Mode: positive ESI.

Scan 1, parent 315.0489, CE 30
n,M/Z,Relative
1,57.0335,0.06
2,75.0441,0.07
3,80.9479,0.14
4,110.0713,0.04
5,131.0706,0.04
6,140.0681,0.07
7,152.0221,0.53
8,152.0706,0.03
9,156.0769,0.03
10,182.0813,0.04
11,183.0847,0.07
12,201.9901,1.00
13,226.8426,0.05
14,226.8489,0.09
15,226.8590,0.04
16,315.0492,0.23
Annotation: Small ions: 75.0441 C3H7O2+, 57.0335 C3H5O+. Ranked ion formulas (unconfirmed): C10H12N4O6P+ 0.11.

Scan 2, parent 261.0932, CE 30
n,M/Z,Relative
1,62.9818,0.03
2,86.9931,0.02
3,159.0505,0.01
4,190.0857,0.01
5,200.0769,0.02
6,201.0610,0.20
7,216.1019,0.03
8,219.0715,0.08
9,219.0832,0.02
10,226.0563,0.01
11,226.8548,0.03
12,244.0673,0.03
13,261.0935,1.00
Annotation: Precursor loses NH3 to 244.0673, C2H2O to 219.0832.

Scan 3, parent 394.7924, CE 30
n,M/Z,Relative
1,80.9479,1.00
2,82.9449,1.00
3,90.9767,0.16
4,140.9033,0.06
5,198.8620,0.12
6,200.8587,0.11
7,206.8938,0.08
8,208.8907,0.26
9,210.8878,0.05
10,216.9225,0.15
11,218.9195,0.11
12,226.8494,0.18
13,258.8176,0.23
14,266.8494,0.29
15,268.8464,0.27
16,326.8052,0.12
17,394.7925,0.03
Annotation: Likely inorganic or metal-containing ion. Estimated probability 0.80.

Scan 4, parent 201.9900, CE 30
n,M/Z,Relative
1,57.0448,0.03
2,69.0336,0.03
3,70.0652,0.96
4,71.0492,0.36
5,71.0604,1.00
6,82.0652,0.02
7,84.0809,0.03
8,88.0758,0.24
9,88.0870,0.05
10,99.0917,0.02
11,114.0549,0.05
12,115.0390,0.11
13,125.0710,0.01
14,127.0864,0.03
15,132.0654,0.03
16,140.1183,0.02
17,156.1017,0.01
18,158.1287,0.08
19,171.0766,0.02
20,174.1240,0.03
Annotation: No confident match or formula.

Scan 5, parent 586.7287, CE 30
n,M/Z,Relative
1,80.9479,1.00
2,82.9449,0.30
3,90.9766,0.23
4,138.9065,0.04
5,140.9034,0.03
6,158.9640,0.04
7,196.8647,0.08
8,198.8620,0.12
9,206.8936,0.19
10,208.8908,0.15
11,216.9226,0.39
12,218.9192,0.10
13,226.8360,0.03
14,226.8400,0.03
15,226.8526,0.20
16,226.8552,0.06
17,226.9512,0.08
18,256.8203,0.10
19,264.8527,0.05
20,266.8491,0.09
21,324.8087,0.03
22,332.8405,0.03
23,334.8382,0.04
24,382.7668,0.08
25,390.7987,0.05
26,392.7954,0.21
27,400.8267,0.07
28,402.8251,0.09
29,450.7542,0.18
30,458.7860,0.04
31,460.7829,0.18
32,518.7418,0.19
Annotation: Likely inorganic or metal-containing ion. Estimated probability 0.65.

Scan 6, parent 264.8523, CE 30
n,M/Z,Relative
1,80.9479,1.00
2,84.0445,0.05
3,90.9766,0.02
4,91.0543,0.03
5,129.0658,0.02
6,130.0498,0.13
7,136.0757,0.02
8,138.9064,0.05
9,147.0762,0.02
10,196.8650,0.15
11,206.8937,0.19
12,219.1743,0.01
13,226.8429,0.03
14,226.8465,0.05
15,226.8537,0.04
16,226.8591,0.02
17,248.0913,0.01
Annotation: Likely inorganic or metal-containing ion. Estimated probability 0.80.

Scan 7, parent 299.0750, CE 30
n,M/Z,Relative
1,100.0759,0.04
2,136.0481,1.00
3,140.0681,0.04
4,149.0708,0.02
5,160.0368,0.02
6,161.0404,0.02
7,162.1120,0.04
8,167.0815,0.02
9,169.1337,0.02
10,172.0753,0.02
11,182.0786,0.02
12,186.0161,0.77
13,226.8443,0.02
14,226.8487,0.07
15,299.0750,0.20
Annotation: Best ion formula, uncertain: C12H12N4NaO4+. Estimated probability 0.66.

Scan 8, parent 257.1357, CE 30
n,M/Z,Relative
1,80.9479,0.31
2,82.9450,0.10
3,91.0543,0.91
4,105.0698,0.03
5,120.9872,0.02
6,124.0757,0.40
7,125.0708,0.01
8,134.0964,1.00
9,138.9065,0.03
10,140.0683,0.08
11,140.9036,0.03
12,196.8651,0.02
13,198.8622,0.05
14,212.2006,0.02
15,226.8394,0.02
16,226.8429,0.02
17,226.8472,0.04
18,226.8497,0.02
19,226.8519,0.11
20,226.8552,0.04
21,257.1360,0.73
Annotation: Small ions: 134.0964 C9H12N+, 124.0757 C7H10NO+, 91.0543 C7H7+. Often a marker: 91.0543 (benzyl or tropylium); isomers are possible.

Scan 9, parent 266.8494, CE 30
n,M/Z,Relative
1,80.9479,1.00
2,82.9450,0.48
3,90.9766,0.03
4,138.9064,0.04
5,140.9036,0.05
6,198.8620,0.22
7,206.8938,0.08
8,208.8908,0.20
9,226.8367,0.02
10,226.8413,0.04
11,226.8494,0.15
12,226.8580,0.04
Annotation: Likely inorganic or metal-containing ion. Estimated probability 0.80.

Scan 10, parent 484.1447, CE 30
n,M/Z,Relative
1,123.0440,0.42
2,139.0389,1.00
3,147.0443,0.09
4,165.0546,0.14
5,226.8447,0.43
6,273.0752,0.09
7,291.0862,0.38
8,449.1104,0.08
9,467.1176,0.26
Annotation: Precursor loses NH3 to 467.1176. Tentatively Epicatechin 3-glucuronide, O=C(O)C1OC(OC2Cc3c(O)cc(O)cc3OC2c2ccc(O)c(O)c2)C(O)C(O)C1O or a related isomer (C21H22O12, [M+NH4]+). Class: Flavonoids. Estimated probability 0.52.
Possible structures for C21H22O12 [M+NH4]+ (probability): Epicatechin-3'-glucuronide, O=C(O)C1OC(Oc2cc(C3Oc4cc(O)cc(O)c4CC3O)ccc2O)C(O)C(O)C1O 5%; Epicatechin 3-glucuronide, O=C(O)C1OC(OC2Cc3c(O)cc(O)cc3OC2c2ccc(O)c(O)c2)C(O)C(O)C1O 4%; Epicatechin-7-glucuronide, O=C(O)C1OC(Oc2cc(O)c3c(c2)OC(c2ccc(O)c(O)c2)C(O)C3)C(O)C(O)C1O 4%; Catechin 5-glucuronide, O=C(O)C1OC(Oc2cc(O)cc3c2CC(O)C(c2ccc(O)c(O)c2)O3)C(O)C(O)C1O 4%; Epicatechin-4'-glucuronide, O=C(O)C1OC(Oc2ccc(C3Oc4cc(O)cc(O)c4CC3O)cc2O)C(O)C(O)C1O 3%; other 80%

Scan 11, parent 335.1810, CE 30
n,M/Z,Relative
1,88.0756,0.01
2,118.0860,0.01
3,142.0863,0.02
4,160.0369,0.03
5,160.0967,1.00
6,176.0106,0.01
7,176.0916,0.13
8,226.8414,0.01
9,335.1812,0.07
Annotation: Ranked ion formulas (unconfirmed): C14H27N2O7+ 0.77. Assuming C14H27N2O7+: main product ions: 176.0916 C7H14NO4+, 160.0967 C7H14NO3+.

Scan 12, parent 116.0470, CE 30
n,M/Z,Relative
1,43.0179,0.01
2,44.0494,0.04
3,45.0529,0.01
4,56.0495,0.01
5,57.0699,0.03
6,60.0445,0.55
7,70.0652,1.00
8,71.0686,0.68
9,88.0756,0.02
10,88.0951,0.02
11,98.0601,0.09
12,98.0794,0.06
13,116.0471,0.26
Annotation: Small ions: 60.0445 C2H6NO+.

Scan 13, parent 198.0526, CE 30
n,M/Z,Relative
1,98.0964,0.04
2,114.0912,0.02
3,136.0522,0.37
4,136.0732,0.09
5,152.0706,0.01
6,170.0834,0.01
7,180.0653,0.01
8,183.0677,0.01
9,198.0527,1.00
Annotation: Small ions: 114.0912 C6H12NO+. Ranked ion formulas (unconfirmed): C5H13NO5P+ 0.22.

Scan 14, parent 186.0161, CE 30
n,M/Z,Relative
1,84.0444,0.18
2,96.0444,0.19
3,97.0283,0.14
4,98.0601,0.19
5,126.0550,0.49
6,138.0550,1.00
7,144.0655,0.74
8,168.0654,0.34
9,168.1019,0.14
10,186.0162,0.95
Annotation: Not annotated.

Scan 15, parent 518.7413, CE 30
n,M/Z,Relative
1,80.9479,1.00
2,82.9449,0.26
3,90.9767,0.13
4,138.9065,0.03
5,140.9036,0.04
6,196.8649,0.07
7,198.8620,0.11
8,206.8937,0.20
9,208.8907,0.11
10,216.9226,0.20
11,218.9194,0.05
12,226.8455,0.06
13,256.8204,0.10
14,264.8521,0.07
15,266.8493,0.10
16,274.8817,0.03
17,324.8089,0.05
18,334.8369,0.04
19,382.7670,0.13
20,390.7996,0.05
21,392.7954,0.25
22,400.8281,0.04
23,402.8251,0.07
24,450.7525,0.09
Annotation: Likely inorganic or metal-containing ion. Estimated probability 0.80.

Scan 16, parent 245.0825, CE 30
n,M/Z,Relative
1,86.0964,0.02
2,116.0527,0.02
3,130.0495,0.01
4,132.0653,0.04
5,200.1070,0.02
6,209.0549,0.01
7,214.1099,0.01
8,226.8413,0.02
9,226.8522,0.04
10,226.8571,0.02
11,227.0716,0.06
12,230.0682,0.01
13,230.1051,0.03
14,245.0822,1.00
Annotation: Precursor loses H2O to 227.0716. Ion formula C8H15NNaO6+; adduct and structure open. The selected precursor is its M+1 isotope peak.
